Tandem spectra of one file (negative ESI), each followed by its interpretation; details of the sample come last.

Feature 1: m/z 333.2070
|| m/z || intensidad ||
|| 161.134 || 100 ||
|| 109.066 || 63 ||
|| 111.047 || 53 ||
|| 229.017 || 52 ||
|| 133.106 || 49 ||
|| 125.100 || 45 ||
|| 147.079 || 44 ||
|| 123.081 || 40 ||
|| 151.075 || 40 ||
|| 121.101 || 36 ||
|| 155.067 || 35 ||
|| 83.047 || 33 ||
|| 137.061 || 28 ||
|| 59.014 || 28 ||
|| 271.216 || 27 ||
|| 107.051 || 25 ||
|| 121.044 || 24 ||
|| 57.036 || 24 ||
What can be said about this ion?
Ion formula C20H29O4-; adduct and structure open. Much of the strong signal is not assigned to this ion. RT = 56 s Collision energy 30.

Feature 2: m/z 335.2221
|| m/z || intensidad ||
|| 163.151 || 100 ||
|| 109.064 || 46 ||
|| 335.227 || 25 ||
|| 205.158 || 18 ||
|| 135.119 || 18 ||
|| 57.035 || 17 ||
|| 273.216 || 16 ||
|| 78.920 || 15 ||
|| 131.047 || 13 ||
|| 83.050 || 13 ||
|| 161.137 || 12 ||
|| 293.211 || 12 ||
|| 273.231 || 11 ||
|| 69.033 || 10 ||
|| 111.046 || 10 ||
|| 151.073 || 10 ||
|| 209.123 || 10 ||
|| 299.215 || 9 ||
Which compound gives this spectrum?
Tentative composition C20H31O4-. Much of the strong signal is not assigned to this ion. RT = 56 s Collision energy 30.

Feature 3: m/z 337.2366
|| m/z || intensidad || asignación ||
|| 319.228 || 100 || C20H31O3- loss of H2O ||
|| 190.088 || 9 ||  ||
|| 78.919 || 8 ||  ||
|| 80.920 || 6 ||  ||
|| 275.240 || 4 || C19H31O- loss of CH2O3 ||
Which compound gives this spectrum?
C20H33O4-; most likely C20H34O4 as [M-H]-. No structure assigned. A better scan would help confirm this. RT = 56 s Collision energy 30.

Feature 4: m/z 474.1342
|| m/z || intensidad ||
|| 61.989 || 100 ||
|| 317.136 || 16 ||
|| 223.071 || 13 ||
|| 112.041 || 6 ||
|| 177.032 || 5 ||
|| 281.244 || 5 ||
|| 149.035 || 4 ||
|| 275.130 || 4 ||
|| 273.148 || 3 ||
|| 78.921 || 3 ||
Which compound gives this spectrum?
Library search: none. Candidate ion formulas, none certain: C18H24N3O12-, score 0.11. Low-mass fragments fit 112.041 C5H6NO2-. RT = 56 s Collision energy 30.

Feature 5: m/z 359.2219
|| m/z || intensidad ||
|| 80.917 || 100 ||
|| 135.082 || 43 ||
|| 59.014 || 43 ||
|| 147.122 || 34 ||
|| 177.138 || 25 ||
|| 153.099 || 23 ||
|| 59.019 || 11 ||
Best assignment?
Tentative composition C20H32NaO4-. Another ion of the same compound would help confirm this. Much of the strong signal is not assigned to this ion. RT = 57 s Collision energy 30.

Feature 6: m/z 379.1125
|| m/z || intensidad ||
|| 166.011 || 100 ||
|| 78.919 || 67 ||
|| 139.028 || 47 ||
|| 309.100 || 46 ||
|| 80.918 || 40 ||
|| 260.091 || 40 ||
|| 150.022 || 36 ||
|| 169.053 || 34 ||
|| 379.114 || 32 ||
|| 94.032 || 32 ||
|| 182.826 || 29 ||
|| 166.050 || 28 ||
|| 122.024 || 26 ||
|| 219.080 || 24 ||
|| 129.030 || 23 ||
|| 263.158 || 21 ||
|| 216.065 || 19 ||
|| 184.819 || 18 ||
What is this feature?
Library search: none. Formula: undetermined. RT = 57 s Collision energy 30.

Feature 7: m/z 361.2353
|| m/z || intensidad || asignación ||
|| 197.119 || 100 || C11H17O3- ||
|| 147.119 || 97 || C11H15- ||
|| 155.106 || 83 || C9H15O2- ||
|| 121.102 || 83 || C9H13- ||
|| 183.105 || 74 ||  ||
|| 78.916 || 56 ||  ||
|| 165.128 || 54 || C11H17O- ||
|| 139.107 || 49 ||  ||
|| 185.132 || 46 || C14H17- ||
|| 172.021 || 44 ||  ||
|| 59.012 || 42 || C2H3O2- ||
|| 151.114 || 41 || C10H15O- ||
|| 233.114 || 38 ||  ||
|| 223.132 || 38 || C13H19O3- ||
|| 325.210 || 30 ||  ||
|| 135.080 || 29 || C9H11O- ||
|| 97.030 || 29 || C5H5O2- ||
|| 69.033 || 28 || C4H5O- ||
Best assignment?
Ion formula C22H33O4-; adduct and structure open. A better scan would help confirm this. RT = 57 s Collision energy 30.

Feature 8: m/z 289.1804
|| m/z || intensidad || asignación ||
|| 161.134 || 100 || C12H17- ||
|| 83.051 || 92 || C5H7O- ||
|| 143.070 || 81 || C7H11O3- ||
|| 199.054 || 48 ||  ||
|| 227.182 || 45 || C17H23- loss of CH2O3 ||
|| 72.994 || 38 || C2HO3- ||
|| 200.030 || 32 ||  ||
|| 187.047 || 31 ||  ||
|| 187.113 || 31 || C13H15O- ||
|| 161.157 || 29 ||  ||
|| 80.921 || 27 ||  ||
|| 112.036 || 24 ||  ||
|| 202.049 || 21 ||  ||
|| 189.044 || 21 ||  ||
|| 42.001 || 19 ||  ||
|| 65.998 || 18 ||  ||
|| 146.029 || 18 ||  ||
|| 125.100 || 17 ||  ||
What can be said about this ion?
Tentative composition C18H25O3-. RT = 58 s Collision energy 30.

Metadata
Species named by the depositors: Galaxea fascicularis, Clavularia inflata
Mass spectrometer: ABI Sciex 6600 TripleTOF
Method: HILIC, negative mode
Time: 72 h
Material: whole coral holobiont
Treatment: control (27 °C)
Sample: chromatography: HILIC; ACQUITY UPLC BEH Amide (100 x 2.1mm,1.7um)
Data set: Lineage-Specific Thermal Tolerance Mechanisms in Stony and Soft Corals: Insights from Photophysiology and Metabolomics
